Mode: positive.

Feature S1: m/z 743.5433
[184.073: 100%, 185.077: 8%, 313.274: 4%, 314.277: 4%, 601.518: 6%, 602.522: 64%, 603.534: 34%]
Tentative composition C41H77NO8P+. What was isolated is the M+1 isotope of that ion. Estimated probability 0.81. Eluted at 7.5 min. CE 23.

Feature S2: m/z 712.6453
[83.085: 4%, 88.112: 92%, 102.128: 17%, 191.180: 5% (C14H23+), 257.226: 10% (C19H29+), 349.274: 100% (C22H37O3+), 363.290: 15% (C23H39O3+), 364.260: 26% (C22H36O4+•), 397.332: 5% (C24H45O4+), 439.341: 22%, 467.374: 9%, 523.474: 5%, 551.466: 4%, 685.852: 4%]
Tentative composition C43H86NO6+. Class: Glycerolipids. Estimated probability 0.85. Eluted at 7.5 min. CE 23.

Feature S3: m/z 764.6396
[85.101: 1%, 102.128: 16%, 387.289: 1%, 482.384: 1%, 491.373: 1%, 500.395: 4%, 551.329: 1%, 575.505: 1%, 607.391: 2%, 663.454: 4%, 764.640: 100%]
No confident formula. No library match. Eluted at 7.7 min. CE 23.

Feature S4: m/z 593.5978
[309.326: 62% (C20H41N2+), 310.310: 41% (C20H40NO+), 327.337: 96% (C20H43N2O+), 575.588: 5% (C38H75N2O+ loss of H2O), 593.598: 100% (C38H77N2O2+ (precursor))]
Tentatively CCCCCCCCCCCCCCCCCC(=O)NCCNC(=O)CCCCCCCCCCCCCCCCC or a related isomer (C38H76N2O2, [M+H]+). Class: Fatty Acyls. Estimated probability 0.67. Eluted at 7.9 min. CE 23.
Chance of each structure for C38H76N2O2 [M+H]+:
  CCCCCCCCCCCCCCCCCC(=O)NCCNC(=O)CCCCCCCCCCCCCCCCC 0.67
  something else 0.33

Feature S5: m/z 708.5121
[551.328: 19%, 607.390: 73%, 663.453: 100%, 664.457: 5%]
Losses from the precursor: C2H7N to 663.453. Ranked ion formulas (unconfirmed): C44H71NO4P+ (score 0.17, explains 88%). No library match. Eluted at 7.9 min. CE 23.

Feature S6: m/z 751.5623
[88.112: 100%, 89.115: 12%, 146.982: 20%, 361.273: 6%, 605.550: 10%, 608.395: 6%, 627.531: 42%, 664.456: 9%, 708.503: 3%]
Ranked ion formulas (unconfirmed): C46H75N2O6+ (score 0.10, explains 73%). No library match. Eluted at 8.0 min. CE 23.

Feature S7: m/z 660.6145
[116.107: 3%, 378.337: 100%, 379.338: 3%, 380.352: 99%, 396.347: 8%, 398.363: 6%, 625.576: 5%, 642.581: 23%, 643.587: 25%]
Likely inorganic or metal-containing ion. This scan alone may not settle the call. Estimated probability 0.78. The spectrum may be mixed. Eluted at 8.1 min. CE 23.

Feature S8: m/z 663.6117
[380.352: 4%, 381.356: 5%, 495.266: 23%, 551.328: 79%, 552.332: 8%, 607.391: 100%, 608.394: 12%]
The ion is C42H80NO4+. What was isolated is the M+1 isotope of that ion. The spectrum may be mixed. Eluted at 8.1 min. CE 23.

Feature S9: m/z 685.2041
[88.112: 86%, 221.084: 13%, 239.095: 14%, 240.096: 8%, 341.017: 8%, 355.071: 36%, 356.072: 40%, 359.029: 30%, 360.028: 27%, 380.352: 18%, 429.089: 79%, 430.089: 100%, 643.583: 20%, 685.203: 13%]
Likely siloxane background ion. Estimated probability 0.95. The spectrum may be mixed. Eluted at 8.1 min. CE 23.

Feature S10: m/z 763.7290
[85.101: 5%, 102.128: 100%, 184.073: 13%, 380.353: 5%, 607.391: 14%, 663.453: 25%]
No confident formula. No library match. Eluted at 8.1 min. CE 23.

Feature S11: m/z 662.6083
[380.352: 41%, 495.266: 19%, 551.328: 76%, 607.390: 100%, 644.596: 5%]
The ion is C42H80NO4+. Some main peaks are unassigned, so the spectrum may be mixed. Eluted at 8.2 min. CE 23.

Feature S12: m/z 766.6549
[102.128: 41% (C6H16N+), 103.131: 10%, 236.237: 6% (C16H30N+), 264.269: 99% (C18H34N+), 467.373: 41% (C28H51O5+), 493.388: 53% (C30H53O5+), 574.592: 8% (C39H76NO+ loss of C7H12O6), 577.518: 34% (C37H69O4+ loss of C9H19NO3), 586.592: 36% (C40H76NO+ loss of C6H12O6), 588.607: 14% (C40H78NO+ loss of C6H10O6), 604.602: 18% (C40H78NO2+ loss of C6H10O5), 609.396: 4%, 665.460: 8%, 766.655: 100% (C46H88NO7+ (precursor))]
Probably HexCer 40:1;O2, C46H89NO8, as [M+H-H2O]+. Estimated probability 0.75. Eluted at 8.3 min. CE 23.

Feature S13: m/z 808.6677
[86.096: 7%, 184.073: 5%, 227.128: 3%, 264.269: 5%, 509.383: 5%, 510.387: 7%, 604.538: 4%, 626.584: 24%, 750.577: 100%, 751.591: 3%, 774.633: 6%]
Tentative composition C48H90NO8+. This scan alone may not settle the call. Some main peaks are unassigned, so the spectrum may be mixed. Eluted at 8.3 min. CE 23.

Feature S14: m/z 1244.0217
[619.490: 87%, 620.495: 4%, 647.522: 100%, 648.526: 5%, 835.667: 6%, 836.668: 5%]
Tentative composition C74H140NaO12+. This ion alone may not settle the call. Some main peaks are unassigned, so the spectrum may be mixed. Eluted at 8.3 min. CE 23.

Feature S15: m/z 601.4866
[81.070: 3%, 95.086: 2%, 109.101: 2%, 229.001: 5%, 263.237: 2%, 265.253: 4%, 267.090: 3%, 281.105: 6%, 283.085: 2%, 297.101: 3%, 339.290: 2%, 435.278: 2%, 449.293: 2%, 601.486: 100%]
No confident formula. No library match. Eluted at 8.4 min. CE 23.

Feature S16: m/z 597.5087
[81.070: 12% (C6H9+), 111.053: 4%, 127.112: 6% (C8H15O+), 155.143: 10% (C10H19O+), 329.128: 3%, 341.360: 3%, 369.299: 18% (C22H41O4+), 397.331: 48% (C24H45O4+), 425.362: 100% (C26H49O4+ loss of C10H20O2), 453.394: 73% (C28H53O4+ loss of C8H16O2), 579.588: 4%]
Ion C36H69O6+, likely [M+H]+ of C36H68O6; structure open. Class: Glycerolipids. Estimated probability 0.97. Eluted at 8.4 min. CE 23.

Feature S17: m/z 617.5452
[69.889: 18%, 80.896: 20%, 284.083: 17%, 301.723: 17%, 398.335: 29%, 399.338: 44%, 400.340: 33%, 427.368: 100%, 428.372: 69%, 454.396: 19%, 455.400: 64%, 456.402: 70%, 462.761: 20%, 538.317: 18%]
Tentative composition C35H73N2O6+. This ion alone may not settle the call. Eluted at 8.4 min. CE 23.

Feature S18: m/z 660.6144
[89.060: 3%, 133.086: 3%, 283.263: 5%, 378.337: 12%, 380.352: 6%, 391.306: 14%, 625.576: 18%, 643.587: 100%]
Likely inorganic or metal-containing ion. Estimated probability 0.80. Eluted at 8.5 min. CE 23.

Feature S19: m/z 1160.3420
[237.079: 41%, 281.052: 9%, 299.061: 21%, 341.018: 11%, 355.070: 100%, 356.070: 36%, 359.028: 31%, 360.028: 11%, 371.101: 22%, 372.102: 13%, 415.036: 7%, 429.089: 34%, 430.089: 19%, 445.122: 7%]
Likely siloxane background ion. Estimated probability 0.95. Eluted at 8.5 min. CE 23.

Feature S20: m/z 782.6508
[184.073: 4%, 227.128: 17% (C12H19O4+), 307.299: 4%, 391.321: 100% (C25H43O3+), 392.293: 23% (C24H40O4+•), 392.324: 4%, 419.352: 12% (C27H47O3+), 483.368: 19% (C28H51O6+), 491.374: 7%, 509.383: 23% (C30H53O6+), 577.519: 16% (C37H69O4+), 641.586: 7% (C43H77O3+ loss of C3H11NO5), 723.492: 6%, 747.613: 17% (C46H83O7+ loss of H2O + NH3)]
Tentative composition C46H88NO8+. The spectrum may be mixed. Eluted at 8.5 min. CE 23.

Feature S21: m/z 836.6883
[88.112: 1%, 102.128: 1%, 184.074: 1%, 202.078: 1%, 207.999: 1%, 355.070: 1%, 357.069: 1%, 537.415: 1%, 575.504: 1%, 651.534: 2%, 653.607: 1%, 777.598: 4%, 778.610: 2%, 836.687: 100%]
No confident formula. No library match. Eluted at 8.7 min. CE 23.

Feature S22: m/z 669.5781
[369.300: 10% (C22H41O4+), 370.303: 12%, 392.308: 7%, 393.306: 6%, 397.331: 18% (C24H45O4+), 425.363: 41% (C26H49O4+), 453.394: 65% (C28H53O4+), 453.433: 4%, 481.425: 100% (C30H57O4+ loss of C9H20N2O2), 507.441: 7% (C32H59O4+ loss of C7H18N2O2), 508.444: 26%, 509.456: 41% (C32H61O4+ loss of C7H16N2O2), 645.590: 29%, 651.647: 13%]
Tentative composition C39H77N2O6+. This ion alone may not settle the call. Estimated probability 0.86. Eluted at 8.7 min. CE 23.

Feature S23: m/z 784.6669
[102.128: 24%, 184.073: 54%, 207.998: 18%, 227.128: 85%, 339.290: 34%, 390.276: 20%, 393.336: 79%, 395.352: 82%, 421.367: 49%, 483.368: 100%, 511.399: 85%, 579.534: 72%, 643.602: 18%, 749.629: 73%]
Losses from the precursor: H2O + NH3 to 749.629. No confident formula. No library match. Eluted at 8.8 min. CE 23.

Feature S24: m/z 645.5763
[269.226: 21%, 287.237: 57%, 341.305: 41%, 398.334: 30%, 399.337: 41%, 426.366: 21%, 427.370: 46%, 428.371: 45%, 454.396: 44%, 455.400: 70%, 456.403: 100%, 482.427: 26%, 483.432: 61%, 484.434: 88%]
The ion is C37H77N2O6+. This ion alone may not settle the call. Eluted at 8.8 min. CE 23.

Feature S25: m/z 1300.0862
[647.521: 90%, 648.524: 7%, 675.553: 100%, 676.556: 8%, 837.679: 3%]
Tentative composition C78H148NaO12+. This ion alone may not settle the call. Some main peaks are unassigned, so the spectrum may be mixed. Eluted at 8.8 min. CE 23.

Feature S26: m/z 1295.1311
[191.067: 16%, 374.356: 18%, 392.425: 16% (C27H54N+), 397.332: 37% (C24H45O4+), 425.363: 53% (C26H49O4+), 453.394: 100% (C28H53O4+), 481.425: 99% (C30H57O4+), 509.455: 65%, 647.521: 28%, 675.549: 26%, 734.067: 16%, 837.681: 32% (C50H93O9+), 1006.692: 16%, 1123.570: 15%]
Tentative composition C78H152NO12+. Eluted at 8.8 min. CE 23.

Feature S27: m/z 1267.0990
[212.206: 23%, 320.808: 24%, 397.331: 31% (C24H45O4+), 425.363: 92% (C26H49O4+), 453.393: 100% (C28H53O4+), 481.427: 31% (C33H55NO+•), 584.569: 28%, 647.519: 45%, 648.530: 32%, 675.553: 37%, 709.317: 27%, 799.322: 24%, 837.680: 25% (C50H93O9+)]
Tentative composition C76H148NO12+. Eluted at 8.8 min. CE 23.

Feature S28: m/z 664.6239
[380.352: 100% (C24H46NO2+), 381.356: 3%, 382.368: 94% (C24H48NO2+), 398.363: 3%, 400.379: 5% (C24H50NO3+), 495.267: 4%, 496.270: 7%, 551.328: 10%, 552.332: 33%, 607.390: 4%, 608.394: 51%, 629.550: 3%, 646.612: 19% (C42H80NO3+ loss of H2O), 664.626: 11% (C42H82NO4+ (precursor))]
Tentative composition C42H82NO4+. Estimated probability 0.81. Eluted at 8.8 min. CE 23.

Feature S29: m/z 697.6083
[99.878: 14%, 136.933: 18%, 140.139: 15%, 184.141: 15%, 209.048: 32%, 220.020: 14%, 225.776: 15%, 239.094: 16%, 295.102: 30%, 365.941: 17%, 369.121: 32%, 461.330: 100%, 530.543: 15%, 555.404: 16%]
Tentative composition C41H81N2O6+. This ion alone may not settle the call. Some main peaks are unassigned, so the spectrum may be mixed. Eluted at 8.8 min. CE 23.

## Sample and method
Source: Homo sapiens
MS platform: Thermo Orbitrap Exploris 240
Preparation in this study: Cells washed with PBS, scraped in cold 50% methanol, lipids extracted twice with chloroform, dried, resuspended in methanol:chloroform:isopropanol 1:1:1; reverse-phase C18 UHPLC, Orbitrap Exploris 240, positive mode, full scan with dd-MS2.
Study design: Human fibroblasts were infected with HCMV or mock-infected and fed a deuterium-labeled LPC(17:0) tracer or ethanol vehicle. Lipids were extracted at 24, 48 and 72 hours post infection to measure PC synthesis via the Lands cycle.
This injection: strain: HFF-hTERT fibroblasts; material: cultured fibroblast cells; treatment: HCMV infection (TB40/E-GFP); time: 72 hours post infection
Data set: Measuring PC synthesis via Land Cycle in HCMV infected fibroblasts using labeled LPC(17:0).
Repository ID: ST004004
